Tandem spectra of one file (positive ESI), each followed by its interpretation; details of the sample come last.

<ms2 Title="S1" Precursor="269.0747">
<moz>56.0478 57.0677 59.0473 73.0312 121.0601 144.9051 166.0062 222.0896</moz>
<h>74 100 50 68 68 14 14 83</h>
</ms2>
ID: Fragments with one fitting formula: 59.0473 C3H7O+, 57.0677 C4H9+, 56.0478 C3H6N+. No formula scored well. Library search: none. Observed at 13.5 min. Energy setting: 20.

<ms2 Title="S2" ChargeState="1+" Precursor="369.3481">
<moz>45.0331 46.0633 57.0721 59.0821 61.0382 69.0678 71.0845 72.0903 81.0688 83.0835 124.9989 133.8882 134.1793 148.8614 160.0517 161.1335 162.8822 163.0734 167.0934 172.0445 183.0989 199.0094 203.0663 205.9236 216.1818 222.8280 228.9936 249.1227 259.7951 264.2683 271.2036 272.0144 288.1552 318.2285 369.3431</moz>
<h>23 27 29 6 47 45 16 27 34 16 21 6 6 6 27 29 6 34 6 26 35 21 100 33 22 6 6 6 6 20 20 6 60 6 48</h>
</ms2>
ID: Fragments with one fitting formula: 83.0835 C6H11+, 71.0845 C5H11+, 69.0678 C5H9+, 46.0633 C2H8N+, 45.0331 C2H5O+. No formula scored well. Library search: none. Observed at 13.5 min. Energy setting: 20.

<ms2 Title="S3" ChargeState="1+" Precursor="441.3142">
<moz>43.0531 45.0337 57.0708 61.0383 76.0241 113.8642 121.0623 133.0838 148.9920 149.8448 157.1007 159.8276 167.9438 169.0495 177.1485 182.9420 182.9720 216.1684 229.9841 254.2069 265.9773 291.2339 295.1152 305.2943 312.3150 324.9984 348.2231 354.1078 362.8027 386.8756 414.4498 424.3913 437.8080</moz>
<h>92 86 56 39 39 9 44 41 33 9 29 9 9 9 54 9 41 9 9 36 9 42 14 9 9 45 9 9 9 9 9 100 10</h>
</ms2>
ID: Fragments with one fitting formula: 57.0708 C4H9+, 45.0337 C2H5O+, 43.0531 C3H7+. No formula scored well. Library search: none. Observed at 13.5 min. Energy setting: 20.

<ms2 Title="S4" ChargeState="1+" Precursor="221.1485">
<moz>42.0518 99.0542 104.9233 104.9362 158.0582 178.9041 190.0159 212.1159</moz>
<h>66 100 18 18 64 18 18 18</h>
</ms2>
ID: Ion formula probably C12H22NaO2+. This scan alone may not settle the call. Some main peaks are unassigned, so the spectrum may be mixed. Observed at 13.5 min. Energy setting: 20.

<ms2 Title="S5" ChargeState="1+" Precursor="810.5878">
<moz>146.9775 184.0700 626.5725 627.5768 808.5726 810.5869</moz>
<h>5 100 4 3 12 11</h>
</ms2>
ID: Composition C46H85NO8P+; not identified further. Likely class: Glycerophospholipids. This scan alone may not settle the call. Observed at 13.5 min. Energy setting: 20.

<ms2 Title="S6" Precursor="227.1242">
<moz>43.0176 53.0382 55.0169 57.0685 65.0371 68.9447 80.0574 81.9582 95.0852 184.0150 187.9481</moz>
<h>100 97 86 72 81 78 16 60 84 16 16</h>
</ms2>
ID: Fragments with one fitting formula: 57.0685 C4H9+, 55.0169 C3H3O+, 43.0176 C2H3O+. Ranked ion formulas (unconfirmed): C12H19O4+ 0.13. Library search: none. Observed at 13.5 min. Energy setting: 20.

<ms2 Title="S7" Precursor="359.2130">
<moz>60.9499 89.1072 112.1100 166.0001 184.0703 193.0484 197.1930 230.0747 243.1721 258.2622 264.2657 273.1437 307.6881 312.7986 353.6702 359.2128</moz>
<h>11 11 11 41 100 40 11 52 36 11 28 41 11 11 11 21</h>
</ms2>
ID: Fragments with one fitting formula: 112.1100 C7H14N+, 89.1072 C4H13N2+. No formula scored well. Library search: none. Observed at 13.5 min. Energy setting: 20.

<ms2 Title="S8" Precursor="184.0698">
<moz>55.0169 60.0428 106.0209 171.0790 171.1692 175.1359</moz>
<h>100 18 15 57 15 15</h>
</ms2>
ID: Ion formula probably C7H10N3O3+. This scan alone may not settle the call. Observed at 13.5 min. Energy setting: 20.
Assigned peaks: 55.0169 C3H3O+; 60.0428 C2H6NO+
Chance of each structure: Misonidazole, COCC(O)Cn1ccnc1[N+](=O)[O-] as [M+H-H2O]+: 27%; ethyl 2-amino-4-hydroxypyrimidine-5-carboxylate, CCOC(=O)c1cnc(N)nc1O as [M+H]+: 4%; something else: 69%

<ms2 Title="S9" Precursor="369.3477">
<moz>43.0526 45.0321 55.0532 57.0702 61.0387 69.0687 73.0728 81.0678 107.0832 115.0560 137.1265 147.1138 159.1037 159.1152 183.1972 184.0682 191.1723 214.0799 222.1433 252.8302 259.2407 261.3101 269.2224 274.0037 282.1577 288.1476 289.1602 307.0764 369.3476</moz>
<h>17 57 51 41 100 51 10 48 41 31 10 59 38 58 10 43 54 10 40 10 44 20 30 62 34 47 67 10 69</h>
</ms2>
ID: Fragments with one fitting formula: 69.0687 C5H9+, 57.0702 C4H9+, 55.0532 C4H7+, 45.0321 C2H5O+, 43.0526 C3H7+. No formula scored well. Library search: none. Observed at 13.5 min. Energy setting: 20.

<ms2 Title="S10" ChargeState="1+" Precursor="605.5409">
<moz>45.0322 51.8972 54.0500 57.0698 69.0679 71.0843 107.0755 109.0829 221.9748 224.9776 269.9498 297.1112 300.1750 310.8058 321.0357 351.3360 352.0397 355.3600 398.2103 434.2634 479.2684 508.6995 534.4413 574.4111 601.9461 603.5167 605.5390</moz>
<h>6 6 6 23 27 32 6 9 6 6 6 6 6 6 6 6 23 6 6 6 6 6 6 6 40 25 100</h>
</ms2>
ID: Fragments with one fitting formula: 71.0843 C5H11+, 69.0679 C5H9+, 57.0698 C4H9+, 45.0322 C2H5O+. No formula scored well. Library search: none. Observed at 13.5 min. Energy setting: 20.

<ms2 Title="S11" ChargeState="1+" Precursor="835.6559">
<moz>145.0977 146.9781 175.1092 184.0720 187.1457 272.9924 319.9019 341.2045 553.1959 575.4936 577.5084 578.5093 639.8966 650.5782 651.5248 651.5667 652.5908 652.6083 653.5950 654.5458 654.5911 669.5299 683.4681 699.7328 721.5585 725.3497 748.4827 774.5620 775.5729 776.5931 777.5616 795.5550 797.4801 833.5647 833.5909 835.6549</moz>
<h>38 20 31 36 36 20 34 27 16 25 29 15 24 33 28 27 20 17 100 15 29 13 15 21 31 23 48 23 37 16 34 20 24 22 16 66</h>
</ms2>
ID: A weak lead: SM 42:2;O2, C47H93N2O6P, [M+Na]+. This ion alone may not settle the call. The spectrum may be mixed. Observed at 13.5 min. Energy setting: 20.
Assigned peaks: 776.5931 C44H84NNaO6P+; 835.6549 C47H93N2NaO6P+ (precursor)

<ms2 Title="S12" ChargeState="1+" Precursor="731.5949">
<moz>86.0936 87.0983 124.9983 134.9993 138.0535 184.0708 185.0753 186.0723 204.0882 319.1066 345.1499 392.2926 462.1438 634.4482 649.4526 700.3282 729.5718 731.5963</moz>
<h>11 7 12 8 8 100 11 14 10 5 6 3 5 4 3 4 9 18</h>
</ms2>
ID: Ion formula probably C41H84N2O6P+. Observed at 13.5 min. Energy setting: 20.
Assigned peaks: 138.0535 C7H8NO2+; 184.0708 C5H15NO4P+; 731.5963 C41H84N2O6P+ (precursor)

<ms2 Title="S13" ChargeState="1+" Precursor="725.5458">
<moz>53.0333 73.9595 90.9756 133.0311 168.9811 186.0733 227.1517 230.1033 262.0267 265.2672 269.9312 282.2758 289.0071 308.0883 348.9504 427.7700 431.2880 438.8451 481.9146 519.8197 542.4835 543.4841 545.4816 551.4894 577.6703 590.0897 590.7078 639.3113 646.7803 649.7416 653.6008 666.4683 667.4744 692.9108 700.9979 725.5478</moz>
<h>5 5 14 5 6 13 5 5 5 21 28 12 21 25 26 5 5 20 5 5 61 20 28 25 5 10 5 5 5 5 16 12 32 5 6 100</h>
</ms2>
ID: Precursor loses C3H9N to 666.4683, C6H12O6 to 545.4816. No formula scored well. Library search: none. Observed at 13.5 min. Energy setting: 20.

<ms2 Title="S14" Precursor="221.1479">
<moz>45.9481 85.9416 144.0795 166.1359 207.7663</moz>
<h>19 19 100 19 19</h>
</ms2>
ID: Ion formula probably C12H22NaO2+. This scan alone may not settle the call. Some main peaks are unassigned, so the spectrum may be mixed. Observed at 13.5 min. Energy setting: 20.

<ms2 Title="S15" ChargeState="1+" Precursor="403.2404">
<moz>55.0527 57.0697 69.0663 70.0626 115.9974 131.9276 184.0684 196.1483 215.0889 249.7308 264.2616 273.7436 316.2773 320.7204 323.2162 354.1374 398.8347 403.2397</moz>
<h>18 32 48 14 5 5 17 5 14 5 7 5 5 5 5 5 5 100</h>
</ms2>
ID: Fragments with one fitting formula: 57.0697 C4H9+, 55.0527 C4H7+. No formula scored well. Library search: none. Observed at 13.5 min. Energy setting: 20.

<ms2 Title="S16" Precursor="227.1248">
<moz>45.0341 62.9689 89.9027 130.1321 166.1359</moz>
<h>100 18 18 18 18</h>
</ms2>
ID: Fragments with one fitting formula: 130.1321 C6H16N3+, 45.0341 C2H5O+. Ranked ion formulas (unconfirmed): C12H19O4+ 0.16. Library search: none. Observed at 13.5 min. Energy setting: 20.

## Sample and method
Species: Homo sapiens
MS platform: Bruker TIMS tof MS
Preparation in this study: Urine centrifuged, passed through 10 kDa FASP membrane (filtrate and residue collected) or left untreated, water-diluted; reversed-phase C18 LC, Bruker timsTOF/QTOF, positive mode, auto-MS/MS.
Sample: extract: FASP filtrate; material: urine; chromatography: Reversed phase; Bruker Intensity Solo 1.8 C18-2 (2.1 × 100 mm 1.8 μm 90 Å); factor: Metabolite peak Area
Project: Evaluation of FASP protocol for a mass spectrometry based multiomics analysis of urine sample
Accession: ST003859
